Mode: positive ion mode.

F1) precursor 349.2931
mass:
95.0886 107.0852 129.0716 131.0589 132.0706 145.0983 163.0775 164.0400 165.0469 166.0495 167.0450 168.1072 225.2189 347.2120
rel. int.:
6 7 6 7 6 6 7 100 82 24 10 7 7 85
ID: Tentative composition C19H41O5+. This ion alone may not settle the call. Much of the strong signal is not assigned to this ion. Retention time: 9.0 min.

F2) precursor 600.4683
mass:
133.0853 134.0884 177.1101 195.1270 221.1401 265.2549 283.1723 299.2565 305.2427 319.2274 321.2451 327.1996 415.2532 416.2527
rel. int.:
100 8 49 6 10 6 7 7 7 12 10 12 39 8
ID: [M+NH4]+ of C30H62O10; probably Polidocanol, CCCCCCCCCCCCOCCOCCOCCOCCOCCOCCOCCOCCOCCO or a near isomer. Retention time: 9.1 min.
Ranked candidates for C30H62O10 [M+NH4]+: 0.77 Polidocanol, CCCCCCCCCCCCOCCOCCOCCOCCOCCOCCOCCOCCOCCO | 0.23 none of these
Assigned peaks: m/z 133.0853 C6H13O3+ | m/z 221.1401 C13H19NO2+• | m/z 299.2565 C18H35O3+ | m/z 319.2274 C20H31O3+ | m/z 321.2451 C23H31N+• | m/z 327.1996 C14H31O8+ | m/z 415.2532 C18H39O10+

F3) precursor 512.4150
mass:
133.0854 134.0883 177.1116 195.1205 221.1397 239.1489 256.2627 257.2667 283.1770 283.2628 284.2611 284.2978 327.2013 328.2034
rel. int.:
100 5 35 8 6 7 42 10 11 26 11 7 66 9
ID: Tentative composition C26H58NO8+. Retention time: 9.1 min.
Assigned peaks: m/z 133.0854 C6H13O3+ | m/z 177.1116 C8H17O4+ | m/z 239.1489 C10H23O6+ | m/z 256.2627 C16H34NO+ | m/z 327.2013 C14H31O8+

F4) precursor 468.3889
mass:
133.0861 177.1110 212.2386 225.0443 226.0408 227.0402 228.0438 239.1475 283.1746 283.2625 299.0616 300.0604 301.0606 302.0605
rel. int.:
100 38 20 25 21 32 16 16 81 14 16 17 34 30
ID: Tentative composition C24H54NO7+. Retention time: 9.1 min.
Ranked candidates for C24H50O7 [M+NH4]+: 0.38 Hexaethylene glycol monododecyl ether, CCCCCCCCCCCCOCCOCCOCCOCCOCCOCCO | 0.05 CC(C)CC(C)CC(OCCOCCOCCOCCOCCOCCO)C(C)(C)C | 0.05 CC(C)CC(C)CC(CC(C)C)OCCOCCOCCOCCOCCOCCO | 0.03 CCCCCCCC(CCCC)OCCOCCOCCOCCOCCOCCO | 0.49 none of these
Assigned peaks: m/z 239.1475 C10H23O6+ | m/z 283.1746 C12H27O7+

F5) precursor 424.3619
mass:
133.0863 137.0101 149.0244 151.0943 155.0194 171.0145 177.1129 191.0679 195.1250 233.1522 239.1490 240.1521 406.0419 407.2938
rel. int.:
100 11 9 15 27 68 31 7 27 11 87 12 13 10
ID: Tentative composition C22H50NO6+. This scan alone may not settle the call. Retention time: 9.2 min.

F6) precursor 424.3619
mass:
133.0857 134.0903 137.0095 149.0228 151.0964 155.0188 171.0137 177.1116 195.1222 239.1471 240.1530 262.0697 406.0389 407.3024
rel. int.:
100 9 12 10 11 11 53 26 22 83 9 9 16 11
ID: [M+NH4]+ of C22H46O6; a weak lead is Laureth-5, CCCCCCCCCCCCOCCOCCOCCOCCOCCO or something close to it. Retention time: 9.2 min.
Ranked candidates for C22H46O6 [M+NH4]+: 0.52 Laureth-5, CCCCCCCCCCCCOCCOCCOCCOCCOCCO | 0.48 none of these
Assigned peaks: m/z 151.0964 C6H15O4+ | m/z 195.1222 C8H19O5+ | m/z 239.1471 C10H23O6+

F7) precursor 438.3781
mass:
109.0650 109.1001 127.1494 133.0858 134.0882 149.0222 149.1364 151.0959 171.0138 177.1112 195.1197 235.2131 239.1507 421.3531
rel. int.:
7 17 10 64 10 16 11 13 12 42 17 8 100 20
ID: Ion C23H52NO6+, likely [M+NH4]+ of C23H48O6; structure open. Retention time: 9.2 min.

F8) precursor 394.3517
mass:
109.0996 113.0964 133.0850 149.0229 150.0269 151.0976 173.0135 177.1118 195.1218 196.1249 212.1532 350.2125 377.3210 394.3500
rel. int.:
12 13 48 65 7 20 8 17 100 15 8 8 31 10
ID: Ion C21H48NO5+, likely [M+NH4]+ of C21H44O5; structure open. Retention time: 9.2 min.
Ranked candidates for C21H44O5 [M+NH4]+: 0.38 2-[2-[2-(2-tridecoxyethoxy)ethoxy]ethoxy]ethanol, CCCCCCCCCCCCCOCCOCCOCCOCCO | 0.62 none of these
Assigned peaks: m/z 113.0964 C7H13O+ | m/z 195.1218 C8H19O5+ | m/z 394.3500 C21H48NO5+ (precursor)

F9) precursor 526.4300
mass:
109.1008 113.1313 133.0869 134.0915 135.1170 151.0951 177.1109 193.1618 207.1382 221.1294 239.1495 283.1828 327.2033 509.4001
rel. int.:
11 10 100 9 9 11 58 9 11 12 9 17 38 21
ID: Tentative composition C27H60NO8+. The call may need more than this one scan. Retention time: 9.2 min.

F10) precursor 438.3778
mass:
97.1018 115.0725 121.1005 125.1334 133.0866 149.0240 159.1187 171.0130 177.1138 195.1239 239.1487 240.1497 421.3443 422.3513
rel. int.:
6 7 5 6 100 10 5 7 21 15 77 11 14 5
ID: Tentative composition C23H52NO6+. The call may need more than this one scan. Retention time: 9.2 min.

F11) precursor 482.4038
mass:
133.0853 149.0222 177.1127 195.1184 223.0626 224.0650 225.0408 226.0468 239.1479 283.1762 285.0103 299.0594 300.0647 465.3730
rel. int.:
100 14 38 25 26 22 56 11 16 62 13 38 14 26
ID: Reads as siloxane background ion. This scan alone may not settle the call. Retention time: 9.2 min.

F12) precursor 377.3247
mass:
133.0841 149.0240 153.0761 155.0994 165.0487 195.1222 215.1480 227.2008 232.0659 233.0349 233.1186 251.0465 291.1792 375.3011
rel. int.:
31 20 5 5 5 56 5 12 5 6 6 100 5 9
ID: Ion formula C21H45O5+; adduct and structure open. This scan alone may not settle the call. Much of the strong signal is not assigned to this ion. Retention time: 9.3 min.

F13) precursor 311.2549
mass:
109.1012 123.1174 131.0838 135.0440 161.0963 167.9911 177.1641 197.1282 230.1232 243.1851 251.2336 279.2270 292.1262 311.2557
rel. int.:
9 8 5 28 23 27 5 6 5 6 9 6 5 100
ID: Mass differences fit C2H4O2 to 251.2336. By mass alone: 109.1012 C8H13+. Retention time: 9.3 min.

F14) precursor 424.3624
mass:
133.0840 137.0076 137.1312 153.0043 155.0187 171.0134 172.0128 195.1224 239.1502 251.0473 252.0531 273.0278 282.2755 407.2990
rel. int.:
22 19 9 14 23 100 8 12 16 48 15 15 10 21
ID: Tentative composition C22H50NO6+. Much of the strong signal is not assigned to this ion. Retention time: 9.3 min.

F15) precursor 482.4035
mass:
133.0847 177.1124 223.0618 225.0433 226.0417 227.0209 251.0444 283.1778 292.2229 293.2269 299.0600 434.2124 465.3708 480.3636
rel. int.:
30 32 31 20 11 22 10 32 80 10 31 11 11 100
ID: Tentative composition C25H56NO7+. This scan alone may not settle the call. Retention time: 9.3 min.

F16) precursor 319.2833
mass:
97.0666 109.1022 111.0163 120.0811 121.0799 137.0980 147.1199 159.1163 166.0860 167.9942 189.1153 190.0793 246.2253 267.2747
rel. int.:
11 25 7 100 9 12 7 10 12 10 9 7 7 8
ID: Unknown. Retention time: 9.4 min.

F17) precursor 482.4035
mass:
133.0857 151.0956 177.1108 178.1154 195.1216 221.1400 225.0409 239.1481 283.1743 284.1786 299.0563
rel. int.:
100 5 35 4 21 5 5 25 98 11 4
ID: Ion C25H56NO7+, likely [M+NH4]+ of C25H52O7; structure open. Likely class: Organooxygen compounds. Retention time: 9.5 min.
Ranked candidates for C25H52O7 [M+NH4]+: 0.24 CCCCCCCCCCCCCOCCOCCOCCOCCOCCOCCO | 0.08 CCCCCCCCCCCC(C)OCCOCCOCCOCCOCCOCCO (in silico) | 0.68 none of these
Assigned peaks: m/z 151.0956 C6H15O4+ | m/z 195.1216 C8H19O5+ | m/z 239.1481 C10H23O6+ | m/z 283.1743 C12H27O7+

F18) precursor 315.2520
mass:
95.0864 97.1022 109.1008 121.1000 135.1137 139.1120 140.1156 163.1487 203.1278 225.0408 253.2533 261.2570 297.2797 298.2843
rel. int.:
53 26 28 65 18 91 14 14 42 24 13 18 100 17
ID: Ion formula C18H35O4+; adduct and structure open. Retention time: 9.6 min.

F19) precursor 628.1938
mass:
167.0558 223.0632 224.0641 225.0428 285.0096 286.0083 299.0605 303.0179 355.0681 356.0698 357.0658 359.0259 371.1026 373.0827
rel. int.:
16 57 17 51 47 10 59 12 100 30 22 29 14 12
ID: Reads as siloxane background ion. Retention time: 9.7 min.

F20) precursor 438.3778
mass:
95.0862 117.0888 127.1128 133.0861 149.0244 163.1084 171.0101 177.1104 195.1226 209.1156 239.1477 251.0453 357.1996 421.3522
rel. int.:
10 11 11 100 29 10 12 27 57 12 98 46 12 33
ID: Tentative composition C23H52NO6+. Retention time: 9.7 min.
Ranked candidates for C23H48O6 [M+NH4]+: 0.14 2-[2-[2-[2-(2-tridecoxyethoxy)ethoxy]ethoxy]ethoxy]ethanol, CCCCCCCCCCCCCOCCOCCOCCOCCOCCO | 0.86 none of these
Assigned peaks: m/z 95.0862 C7H11+ | m/z 195.1226 C8H19O5+ | m/z 239.1477 C10H23O6+ | m/z 421.3522 C23H49O6+

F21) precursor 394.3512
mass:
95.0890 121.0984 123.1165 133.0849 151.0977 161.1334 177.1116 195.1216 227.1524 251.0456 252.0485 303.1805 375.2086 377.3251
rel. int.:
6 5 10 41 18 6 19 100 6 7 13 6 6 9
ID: Ion C21H48NO5+, likely [M+NH4]+ of C21H44O5; structure open. Retention time: 9.7 min.
Ranked candidates for C21H44O5 [M+NH4]+: 0.42 2-[2-[2-(2-tridecoxyethoxy)ethoxy]ethoxy]ethanol, CCCCCCCCCCCCCOCCOCCOCCOCCO | 0.58 none of these
Assigned peaks: m/z 123.1165 C9H15+ | m/z 195.1216 C8H19O5+ | m/z 377.3251 C21H45O5+

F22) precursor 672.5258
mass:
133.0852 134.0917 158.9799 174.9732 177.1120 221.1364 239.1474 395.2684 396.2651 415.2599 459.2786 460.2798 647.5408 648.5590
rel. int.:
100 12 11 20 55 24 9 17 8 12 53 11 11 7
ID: Tentative composition C34H74NO11+. This scan alone may not settle the call. Retention time: 9.8 min.
Ranked candidates for C34H70O11 [M+NH4]+: 0.13 CCCCCCCCCCCCCCOCCOCCOCCOCCOCCOCCOCCOCCOCCOCCO | 0.87 none of these
Assigned peaks: m/z 133.0852 C6H13O3+ | m/z 177.1120 C8H17O4+ | m/z 221.1364 C10H21O5+ | m/z 239.1474 C10H23O6+ | m/z 459.2786 C20H43O11+

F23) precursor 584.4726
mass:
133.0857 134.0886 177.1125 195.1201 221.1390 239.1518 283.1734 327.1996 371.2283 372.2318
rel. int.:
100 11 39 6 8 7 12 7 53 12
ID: Tentative composition C30H66NO9+. Likely class: Organooxygen compounds. Retention time: 9.8 min.
Ranked candidates for C30H62O9 [M+NH4]+: 0.47 CCCCCCCCCCCCCCOCCOCCOCCOCCOCCOCCOCCOCCO | 0.53 none of these
Assigned peaks: m/z 133.0857 C6H13O3+ | m/z 177.1125 C8H17O4+ | m/z 221.1390 C10H21O5+ | m/z 283.1734 C12H27O7+ | m/z 327.1996 C14H31O8+ | m/z 371.2283 C16H35O9+

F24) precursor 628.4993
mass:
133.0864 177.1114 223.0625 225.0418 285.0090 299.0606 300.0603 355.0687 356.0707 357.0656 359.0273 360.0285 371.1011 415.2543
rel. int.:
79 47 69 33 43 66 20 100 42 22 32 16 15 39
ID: Reads as siloxane background ion. Retention time: 9.8 min.

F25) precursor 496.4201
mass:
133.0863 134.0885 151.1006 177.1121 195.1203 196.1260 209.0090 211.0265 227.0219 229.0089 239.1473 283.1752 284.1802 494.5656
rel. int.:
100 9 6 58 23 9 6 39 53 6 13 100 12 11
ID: Tentative composition C26H58NO7+. Retention time: 9.8 min.
Ranked candidates for C26H54O7 [M+NH4]+: 0.38 3,6,9,12,15,18-Hexaoxadotriacontan-1-ol, CCCCCCCCCCCCCCOCCOCCOCCOCCOCCOCCO | 0.62 none of these
Assigned peaks: m/z 239.1473 C10H23O6+ | m/z 283.1752 C12H27O7+

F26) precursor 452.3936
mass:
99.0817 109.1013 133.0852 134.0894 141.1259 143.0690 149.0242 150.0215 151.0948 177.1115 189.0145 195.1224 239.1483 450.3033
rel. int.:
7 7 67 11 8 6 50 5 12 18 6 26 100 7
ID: Ion C24H54NO6+, likely [M+NH4]+ of C24H50O6; structure open. Retention time: 9.8 min.
Ranked candidates for C24H50O6 [M+NH4]+: 0.13 CCCCCCCCCCCCCCOCCOCCOCCOCCOCCO | 0.09 CCCCCCCCCCCCC(C)OCCOCCOCCOCCOCCO (in silico) | 0.78 none of these
Assigned peaks: m/z 109.1013 C8H13+ | m/z 141.1259 C9H17O+ | m/z 143.0690 C7H11O3+ | m/z 195.1224 C8H19O5+ | m/z 239.1483 C10H23O6+

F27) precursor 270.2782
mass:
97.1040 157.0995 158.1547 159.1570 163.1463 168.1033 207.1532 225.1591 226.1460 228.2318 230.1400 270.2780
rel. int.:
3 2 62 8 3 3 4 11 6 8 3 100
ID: Ion C17H36NO+, likely [M+H]+ of C17H35NO; structure open. Retention time: 9.9 min.

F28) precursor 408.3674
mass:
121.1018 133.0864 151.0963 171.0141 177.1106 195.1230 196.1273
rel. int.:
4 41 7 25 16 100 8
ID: Ion C22H50NO5+, likely [M+NH4]+ of C22H46O5; structure open. Retention time: 9.9 min.
Ranked candidates for C22H46O5 [M+NH4]+: 0.46 2-[2-[2-(2-tetradecoxyethoxy)ethoxy]ethoxy]ethanol, CCCCCCCCCCCCCCOCCOCCOCCOCCO | 0.03 2-[2-[2-(2-tetradecan-6-yloxyethoxy)ethoxy]ethoxy]ethanol, CCCCCCCCC(CCCCC)OCCOCCOCCOCCO | 0.51 none of these
Assigned peaks: m/z 121.1018 C9H13+ | m/z 151.0963 C6H15O4+ | m/z 195.1230 C8H19O5+

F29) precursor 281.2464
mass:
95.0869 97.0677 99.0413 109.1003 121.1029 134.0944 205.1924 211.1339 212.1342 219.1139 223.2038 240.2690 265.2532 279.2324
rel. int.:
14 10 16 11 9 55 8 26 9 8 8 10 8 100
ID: Ion C18H33O2+, likely [M+H]+ of C18H32O2; structure open. Retention time: 9.9 min.

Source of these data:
Species: Staphylococcus aureus
Mass spectrometer: maXis
Preparation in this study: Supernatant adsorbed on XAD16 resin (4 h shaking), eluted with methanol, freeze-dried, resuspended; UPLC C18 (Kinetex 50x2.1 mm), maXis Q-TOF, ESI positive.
Sample: strain: JE2; medium: BHI liquid medium; setting: anaerobic culture; method: C18 reversed phase, ESI positive, maXis Q-TOF; material: culture supernatant XAD16 extract; treatment: monoculture
Title: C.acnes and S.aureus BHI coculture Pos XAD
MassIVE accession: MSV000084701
